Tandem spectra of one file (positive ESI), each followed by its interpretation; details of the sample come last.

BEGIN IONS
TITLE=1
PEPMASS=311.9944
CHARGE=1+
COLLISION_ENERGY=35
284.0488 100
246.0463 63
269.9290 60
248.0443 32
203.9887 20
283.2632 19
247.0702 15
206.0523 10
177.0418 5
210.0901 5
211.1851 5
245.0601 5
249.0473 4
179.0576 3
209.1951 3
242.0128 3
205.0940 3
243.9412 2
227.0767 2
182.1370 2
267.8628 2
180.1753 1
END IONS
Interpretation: Likely inorganic or metal-containing ion. A better scan would help confirm this. Elutes at 21 s.

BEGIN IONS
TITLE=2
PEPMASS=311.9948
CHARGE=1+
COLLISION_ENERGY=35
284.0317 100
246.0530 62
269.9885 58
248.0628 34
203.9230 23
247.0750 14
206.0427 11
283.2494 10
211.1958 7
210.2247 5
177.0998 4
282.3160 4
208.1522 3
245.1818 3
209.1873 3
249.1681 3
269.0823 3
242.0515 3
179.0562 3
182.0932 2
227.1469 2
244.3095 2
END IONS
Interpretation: Likely inorganic or metal-containing ion. A better scan would help confirm this. Elutes at 24 s.

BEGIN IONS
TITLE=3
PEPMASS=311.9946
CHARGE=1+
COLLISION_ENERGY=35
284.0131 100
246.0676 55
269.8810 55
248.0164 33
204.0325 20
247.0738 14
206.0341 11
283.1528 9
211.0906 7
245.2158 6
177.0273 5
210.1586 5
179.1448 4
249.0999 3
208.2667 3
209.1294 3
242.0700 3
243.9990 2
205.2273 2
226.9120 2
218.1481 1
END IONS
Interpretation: Likely inorganic or metal-containing ion. A better scan would help confirm this. Elutes at 26 s.

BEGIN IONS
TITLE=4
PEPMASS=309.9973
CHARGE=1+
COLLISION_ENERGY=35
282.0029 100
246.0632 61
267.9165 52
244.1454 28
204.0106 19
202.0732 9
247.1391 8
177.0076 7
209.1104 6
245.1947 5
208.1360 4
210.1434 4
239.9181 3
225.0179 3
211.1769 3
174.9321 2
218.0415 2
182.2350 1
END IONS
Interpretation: Likely inorganic or metal-containing ion. A better scan would help confirm this. Elutes at 29 s.

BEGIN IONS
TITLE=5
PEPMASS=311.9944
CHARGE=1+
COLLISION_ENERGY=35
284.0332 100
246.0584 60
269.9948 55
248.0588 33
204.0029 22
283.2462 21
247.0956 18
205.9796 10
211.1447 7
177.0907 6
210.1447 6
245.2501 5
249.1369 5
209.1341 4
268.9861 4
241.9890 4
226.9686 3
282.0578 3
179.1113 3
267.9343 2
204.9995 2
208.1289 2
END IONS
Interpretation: Likely inorganic or metal-containing ion. A better scan would help confirm this. Elutes at 23 s.

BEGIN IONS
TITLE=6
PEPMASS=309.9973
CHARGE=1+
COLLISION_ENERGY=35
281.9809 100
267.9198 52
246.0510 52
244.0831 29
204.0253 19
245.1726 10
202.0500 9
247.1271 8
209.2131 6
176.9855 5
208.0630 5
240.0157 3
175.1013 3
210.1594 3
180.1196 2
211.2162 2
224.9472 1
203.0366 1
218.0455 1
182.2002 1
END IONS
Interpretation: Likely inorganic or metal-containing ion. A better scan would help confirm this. Elutes at 27 s.

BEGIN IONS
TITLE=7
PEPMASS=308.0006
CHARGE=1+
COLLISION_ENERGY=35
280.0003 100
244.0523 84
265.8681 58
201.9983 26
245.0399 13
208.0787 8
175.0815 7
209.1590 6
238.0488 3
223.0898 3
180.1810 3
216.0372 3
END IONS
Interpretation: Likely inorganic or metal-containing ion. A better scan would help confirm this. Elutes at 31 s.

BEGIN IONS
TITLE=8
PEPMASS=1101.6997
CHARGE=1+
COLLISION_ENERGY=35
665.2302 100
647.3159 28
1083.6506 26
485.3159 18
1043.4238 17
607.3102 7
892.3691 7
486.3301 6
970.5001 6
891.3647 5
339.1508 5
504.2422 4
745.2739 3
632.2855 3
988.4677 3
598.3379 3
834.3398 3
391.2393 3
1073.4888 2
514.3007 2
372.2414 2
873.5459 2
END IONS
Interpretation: Tentatively Aureobasidin A, CCC(C)C1NC(=O)C2CCCN2C(=O)C(Cc2ccccc2)N(C)C(=O)C(Cc2ccccc2)NC(=O)C(C(C)C)N(C)C(=O)C(C(C)CC)OC(=O)C(C(C)(C)O)N(C)C(=O)C(CC(C)C)NC(=O)C(C(C)C)N(C)C1=O or a related isomer (C60H92N8O11, [M+H]+). Elutes at 27 s.
Chance of each structure for C60H92N8O11 [M+H]+: Aureobasidin A, CCC(C)C1NC(=O)C2CCCN2C(=O)C(Cc2ccccc2)N(C)C(=O)C(Cc2ccccc2)NC(=O)C(C(C)C)N(C)C(=O)C(C(C)CC)OC(=O)C(C(C)(C)O)N(C)C(=O)C(CC(C)C)NC(=O)C(C(C)C)N(C)C1=O, p=56%; not listed, p=44%
Fragment ions: m/z 665.2302 C30H33N8O10+

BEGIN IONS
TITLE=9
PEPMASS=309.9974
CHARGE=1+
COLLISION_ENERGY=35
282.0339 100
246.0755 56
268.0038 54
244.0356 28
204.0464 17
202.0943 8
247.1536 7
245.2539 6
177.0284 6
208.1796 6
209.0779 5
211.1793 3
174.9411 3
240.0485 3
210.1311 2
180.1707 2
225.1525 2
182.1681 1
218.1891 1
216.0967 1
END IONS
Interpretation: Likely inorganic or metal-containing ion. A better scan would help confirm this. Elutes at 22 s.

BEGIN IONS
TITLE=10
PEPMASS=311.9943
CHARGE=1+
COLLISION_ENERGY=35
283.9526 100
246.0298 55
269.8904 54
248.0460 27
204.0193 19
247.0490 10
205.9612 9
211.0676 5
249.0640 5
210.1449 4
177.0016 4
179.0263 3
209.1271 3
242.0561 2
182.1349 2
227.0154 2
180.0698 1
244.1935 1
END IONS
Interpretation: Likely inorganic or metal-containing ion. A better scan would help confirm this. Elutes at 30 s.

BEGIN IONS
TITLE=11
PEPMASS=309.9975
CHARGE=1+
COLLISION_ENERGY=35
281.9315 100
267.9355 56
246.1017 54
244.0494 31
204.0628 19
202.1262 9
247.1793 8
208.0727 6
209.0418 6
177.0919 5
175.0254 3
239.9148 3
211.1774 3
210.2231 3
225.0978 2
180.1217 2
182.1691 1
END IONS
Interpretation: Likely inorganic or metal-containing ion. A better scan would help confirm this. Elutes at 25 s.

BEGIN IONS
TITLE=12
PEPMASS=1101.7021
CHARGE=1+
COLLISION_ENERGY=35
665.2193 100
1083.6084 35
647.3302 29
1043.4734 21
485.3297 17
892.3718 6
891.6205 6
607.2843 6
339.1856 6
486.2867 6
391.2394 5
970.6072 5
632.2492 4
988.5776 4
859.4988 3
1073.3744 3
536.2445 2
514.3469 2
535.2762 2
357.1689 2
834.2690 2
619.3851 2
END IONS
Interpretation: Tentatively Aureobasidin A, CCC(C)C1NC(=O)C2CCCN2C(=O)C(Cc2ccccc2)N(C)C(=O)C(Cc2ccccc2)NC(=O)C(C(C)C)N(C)C(=O)C(C(C)CC)OC(=O)C(C(C)(C)O)N(C)C(=O)C(CC(C)C)NC(=O)C(C(C)C)N(C)C1=O or a related isomer (C60H92N8O11, [M+H]+). Class: Peptidomimetics. A better scan would help confirm this. Elutes at 26 s.
Chance of each structure for C60H92N8O11 [M+H]+: Aureobasidin A, CCC(C)C1NC(=O)C2CCCN2C(=O)C(Cc2ccccc2)N(C)C(=O)C(Cc2ccccc2)NC(=O)C(C(C)C)N(C)C(=O)C(C(C)CC)OC(=O)C(C(C)(C)O)N(C)C(=O)C(CC(C)C)NC(=O)C(C(C)C)N(C)C1=O, p=52%; CCC(C)C1OC(=O)C(C(C)(C)O)N(C)C(=O)C(CC(C)C)NC(=O)C(C(C)C)N(C)C(=O)C(CC(C)C)NC(=O)C2CCCN2C(=O)C(Cc2ccccc2)N(C)C(=O)C(Cc2ccccc2)NC(=O)C(C(C)C)N(C)C1=O, p=9%; CCC(C)C1N=C(O)C2CCCN2C(=O)C(C(O)c2ccccc2)N(C)C(=O)C(Cc2ccccc2)N=C(O)C(C(C)C)N(C)C(=O)C(C(C)CC)OC(=O)C(C(C)C)N(C)C(=O)C(CC(C)C)N=C(O)C(C(C)C)N(C)C1=O, p=5%; CCC(C)C1NC(=O)C2CCCN2C(=O)C(Cc2ccccc2)N(C)C(=O)C(Cc2ccccc2)NC(=O)C(C(C)C)N(C)C(=O)C(C(C)CC)OC(=O)C(C(O)CC)N(C)C(=O)C(CC(C)C)NC(=O)C(C(C)C)N(C)C1=O, p=4%; CCC(C)C1NC(=O)C2CCCN2C(=O)C(Cc2ccccc2)N(C)C(=O)C(Cc2ccccc2)NC(=O)C(C(C)C)N(C)C(=O)C(C(C)CC)OC(=O)C(C(C)CO)N(C)C(=O)C(CC(C)C)NC(=O)C(C(C)C)N(C)C1=O, p=3%; not listed, p=27%
Fragment ions: m/z 665.2193 C31H33N6O11+

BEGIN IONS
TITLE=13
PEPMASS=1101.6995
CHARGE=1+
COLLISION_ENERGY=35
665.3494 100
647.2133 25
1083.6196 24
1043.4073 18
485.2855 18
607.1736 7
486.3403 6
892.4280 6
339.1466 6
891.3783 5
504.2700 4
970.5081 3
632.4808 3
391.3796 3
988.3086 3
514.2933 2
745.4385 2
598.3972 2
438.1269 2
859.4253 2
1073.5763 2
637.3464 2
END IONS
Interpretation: Tentatively Aureobasidin A, CCC(C)C1NC(=O)C2CCCN2C(=O)C(Cc2ccccc2)N(C)C(=O)C(Cc2ccccc2)NC(=O)C(C(C)C)N(C)C(=O)C(C(C)CC)OC(=O)C(C(C)(C)O)N(C)C(=O)C(CC(C)C)NC(=O)C(C(C)C)N(C)C1=O or a related isomer (C60H92N8O11, [M+H]+). A better scan would help confirm this. Elutes at 22 s.
Chance of each structure for C60H92N8O11 [M+H]+: Aureobasidin A, CCC(C)C1NC(=O)C2CCCN2C(=O)C(Cc2ccccc2)N(C)C(=O)C(Cc2ccccc2)NC(=O)C(C(C)C)N(C)C(=O)C(C(C)CC)OC(=O)C(C(C)(C)O)N(C)C(=O)C(CC(C)C)NC(=O)C(C(C)C)N(C)C1=O, p=52%; CCC(C)C1OC(=O)C(C(C)(C)O)N(C)C(=O)C(CC(C)C)NC(=O)C(C(C)C)N(C)C(=O)C(CC(C)C)NC(=O)C2CCCN2C(=O)C(Cc2ccccc2)N(C)C(=O)C(Cc2ccccc2)NC(=O)C(C(C)C)N(C)C1=O, p=10%; CCC(C)C1NC(=O)C2CCCN2C(=O)C(Cc2ccccc2)N(C)C(=O)C(Cc2ccccc2)NC(=O)C(C(C)C)N(C)C(=O)C(C(C)CC)OC(=O)C(C(O)CC)N(C)C(=O)C(CC(C)C)NC(=O)C(C(C)C)N(C)C1=O, p=4%; CCC(C)C1N=C(O)C2CCCN2C(=O)C(C(O)c2ccccc2)N(C)C(=O)C(Cc2ccccc2)N=C(O)C(C(C)C)N(C)C(=O)C(C(C)CC)OC(=O)C(C(C)C)N(C)C(=O)C(CC(C)C)N=C(O)C(C(C)C)N(C)C1=O, p=4%; CCC(C)C1NC(=O)C2CCCN2C(=O)C(Cc2ccccc2)N(C)C(=O)C(Cc2ccccc2)NC(=O)C(C(C)C)N(C)C(=O)C(C(C)CC)OC(=O)C(C(C)CO)N(C)C(=O)C(CC(C)C)NC(=O)C(C(C)C)N(C)C1=O, p=3%; not listed, p=27%
Fragment ions: m/z 607.1736 C28H27N6O10+; m/z 647.2133 C31H31N6O10+

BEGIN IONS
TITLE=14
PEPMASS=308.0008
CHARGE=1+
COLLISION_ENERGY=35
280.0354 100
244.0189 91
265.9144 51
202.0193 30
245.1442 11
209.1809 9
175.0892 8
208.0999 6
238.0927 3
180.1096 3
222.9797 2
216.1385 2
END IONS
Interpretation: Likely inorganic or metal-containing ion. A better scan would help confirm this. Elutes at 23 s.

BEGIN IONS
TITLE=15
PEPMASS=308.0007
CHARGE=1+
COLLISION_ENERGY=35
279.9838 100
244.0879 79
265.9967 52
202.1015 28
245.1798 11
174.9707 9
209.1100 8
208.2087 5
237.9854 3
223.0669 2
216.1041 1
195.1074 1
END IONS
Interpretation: Likely inorganic or metal-containing ion. A better scan would help confirm this. Elutes at 25 s.

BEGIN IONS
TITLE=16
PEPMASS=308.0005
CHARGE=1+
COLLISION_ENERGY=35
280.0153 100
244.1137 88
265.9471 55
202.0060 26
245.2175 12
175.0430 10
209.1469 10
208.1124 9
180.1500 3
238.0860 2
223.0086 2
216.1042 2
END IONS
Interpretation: Likely inorganic or metal-containing ion. A better scan would help confirm this. Elutes at 22 s.

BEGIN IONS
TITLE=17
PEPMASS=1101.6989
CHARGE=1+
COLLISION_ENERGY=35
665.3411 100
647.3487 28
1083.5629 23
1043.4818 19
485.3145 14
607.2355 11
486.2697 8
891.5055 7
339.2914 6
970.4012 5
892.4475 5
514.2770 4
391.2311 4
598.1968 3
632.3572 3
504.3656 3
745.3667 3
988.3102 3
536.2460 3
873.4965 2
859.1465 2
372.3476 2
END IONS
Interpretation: Tentatively Aureobasidin A, CCC(C)C1NC(=O)C2CCCN2C(=O)C(Cc2ccccc2)N(C)C(=O)C(Cc2ccccc2)NC(=O)C(C(C)C)N(C)C(=O)C(C(C)CC)OC(=O)C(C(C)(C)O)N(C)C(=O)C(CC(C)C)NC(=O)C(C(C)C)N(C)C1=O or a related isomer (C60H92N8O11, [M+H]+). Elutes at 30 s.
Chance of each structure for C60H92N8O11 [M+H]+: Aureobasidin A, CCC(C)C1NC(=O)C2CCCN2C(=O)C(Cc2ccccc2)N(C)C(=O)C(Cc2ccccc2)NC(=O)C(C(C)C)N(C)C(=O)C(C(C)CC)OC(=O)C(C(C)(C)O)N(C)C(=O)C(CC(C)C)NC(=O)C(C(C)C)N(C)C1=O, p=56%; not listed, p=44%
Fragment ions: m/z 339.2914 C21H39O3+

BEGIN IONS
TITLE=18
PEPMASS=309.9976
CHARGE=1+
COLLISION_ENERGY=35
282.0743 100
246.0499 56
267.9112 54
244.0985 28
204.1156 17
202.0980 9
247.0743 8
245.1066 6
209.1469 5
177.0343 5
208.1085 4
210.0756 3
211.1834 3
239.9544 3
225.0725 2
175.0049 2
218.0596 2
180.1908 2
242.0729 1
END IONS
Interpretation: Likely inorganic or metal-containing ion. A better scan would help confirm this. Elutes at 24 s.

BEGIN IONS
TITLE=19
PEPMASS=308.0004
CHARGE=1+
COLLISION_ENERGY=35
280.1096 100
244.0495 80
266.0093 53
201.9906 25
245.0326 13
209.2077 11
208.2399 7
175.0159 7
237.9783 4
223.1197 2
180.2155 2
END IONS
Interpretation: Likely inorganic or metal-containing ion. A better scan would help confirm this. Elutes at 26 s.

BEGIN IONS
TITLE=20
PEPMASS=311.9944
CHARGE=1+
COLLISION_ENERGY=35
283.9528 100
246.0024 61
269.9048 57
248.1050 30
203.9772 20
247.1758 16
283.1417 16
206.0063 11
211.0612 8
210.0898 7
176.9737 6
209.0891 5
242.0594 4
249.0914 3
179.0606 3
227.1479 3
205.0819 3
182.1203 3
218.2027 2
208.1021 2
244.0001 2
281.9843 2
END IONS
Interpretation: Likely inorganic or metal-containing ion. A better scan would help confirm this. Elutes at 27 s.

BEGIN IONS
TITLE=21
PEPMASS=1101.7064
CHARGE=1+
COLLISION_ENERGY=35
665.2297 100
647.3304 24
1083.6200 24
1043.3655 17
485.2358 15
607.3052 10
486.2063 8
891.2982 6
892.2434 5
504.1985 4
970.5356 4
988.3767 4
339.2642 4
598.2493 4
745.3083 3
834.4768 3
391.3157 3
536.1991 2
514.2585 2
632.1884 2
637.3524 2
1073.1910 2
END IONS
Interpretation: Tentatively Aureobasidin A, CCC(C)C1NC(=O)C2CCCN2C(=O)C(Cc2ccccc2)N(C)C(=O)C(Cc2ccccc2)NC(=O)C(C(C)C)N(C)C(=O)C(C(C)CC)OC(=O)C(C(C)(C)O)N(C)C(=O)C(CC(C)C)NC(=O)C(C(C)C)N(C)C1=O or a related isomer (C60H92N8O11, [M+H]+). A better scan would help confirm this. Elutes at 24 s.
Chance of each structure for C60H92N8O11 [M+H]+: Aureobasidin A, CCC(C)C1NC(=O)C2CCCN2C(=O)C(Cc2ccccc2)N(C)C(=O)C(Cc2ccccc2)NC(=O)C(C(C)C)N(C)C(=O)C(C(C)CC)OC(=O)C(C(C)(C)O)N(C)C(=O)C(CC(C)C)NC(=O)C(C(C)C)N(C)C1=O, p=52%; CCC(C)C1OC(=O)C(C(C)(C)O)N(C)C(=O)C(CC(C)C)NC(=O)C(C(C)C)N(C)C(=O)C(CC(C)C)NC(=O)C2CCCN2C(=O)C(Cc2ccccc2)N(C)C(=O)C(Cc2ccccc2)NC(=O)C(C(C)C)N(C)C1=O, p=10%; CCC(C)C1NC(=O)C2CCCN2C(=O)C(Cc2ccccc2)N(C)C(=O)C(Cc2ccccc2)NC(=O)C(C(C)C)N(C)C(=O)C(C(C)CC)OC(=O)C(C(O)CC)N(C)C(=O)C(CC(C)C)NC(=O)C(C(C)C)N(C)C1=O, p=4%; CCC(C)C1N=C(O)C2CCCN2C(=O)C(C(O)c2ccccc2)N(C)C(=O)C(Cc2ccccc2)N=C(O)C(C(C)C)N(C)C(=O)C(C(C)CC)OC(=O)C(C(C)C)N(C)C(=O)C(CC(C)C)N=C(O)C(C(C)C)N(C)C1=O, p=4%; CCC(C)C1NC(=O)C2CCCN2C(=O)C(Cc2ccccc2)N(C)C(=O)C(Cc2ccccc2)NC(=O)C(C(C)C)N(C)C(=O)C(C(C)CC)OC(=O)C(C(C)CO)N(C)C(=O)C(CC(C)C)NC(=O)C(C(C)C)N(C)C1=O, p=3%; not listed, p=27%
Fragment ions: m/z 665.2297 C30H33N8O10+

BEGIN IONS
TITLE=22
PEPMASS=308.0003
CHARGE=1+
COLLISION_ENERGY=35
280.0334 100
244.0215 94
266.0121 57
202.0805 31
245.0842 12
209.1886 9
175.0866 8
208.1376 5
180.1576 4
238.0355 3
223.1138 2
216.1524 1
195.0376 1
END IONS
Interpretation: Likely inorganic or metal-containing ion. A better scan would help confirm this. Elutes at 29 s.

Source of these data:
Study organism: Brassica oleracea var. capitata
Mass spectrometer: LTQ-FT (Thermo Fisher Scientific)
This injection: tissue: leaf; cultivar: Kanpachi; organism: Brassica oleracea var. capitata
Data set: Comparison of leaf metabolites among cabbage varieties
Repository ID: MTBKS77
